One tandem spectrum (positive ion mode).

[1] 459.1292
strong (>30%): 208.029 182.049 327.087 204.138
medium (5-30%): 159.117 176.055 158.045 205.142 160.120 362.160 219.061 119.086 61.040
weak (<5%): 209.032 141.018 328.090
Tentatively CSc1nc(NC(=O)NC(C(=O)O)C(C)O)c2ncn(C3OC(CO)C(O)C3O)c2n1 or a related isomer (C16H22N6O8S, [M+H]+). RT 2.5 min.
Ranked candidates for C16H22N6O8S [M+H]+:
CSc1nc(NC(=O)NC(C(=O)O)C(C)O)c2ncn(C3OC(CO)C(O)C3O)c2n1 (41%)
CSc1nc(N(C(N)=O)C(C(=O)O)C(C)O)c2ncn(C3OC(CO)C(O)C3O)c2n1 (3%)
something else (56%)
Peak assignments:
119.086 C9H11+
158.045 C6H8NO4+
159.117 C12H15+
176.055 C6H10NO5+
182.049 C6H8N5S+
204.138 C13H18NO+
208.029 C7H6N5OS+
219.061 C7H11N2O6+
327.087 C11H15N6O4S+ loss of C5H8O4

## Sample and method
Source: Homo sapiens
Acquired on: Q Exactive
Preparation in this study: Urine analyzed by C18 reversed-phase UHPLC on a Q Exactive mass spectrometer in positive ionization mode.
Clinical group: healthy
Method: C18 RP-UHPLC positive mode, Q Exactive
Material: urine
Dataset: SEED Grants - - Urine
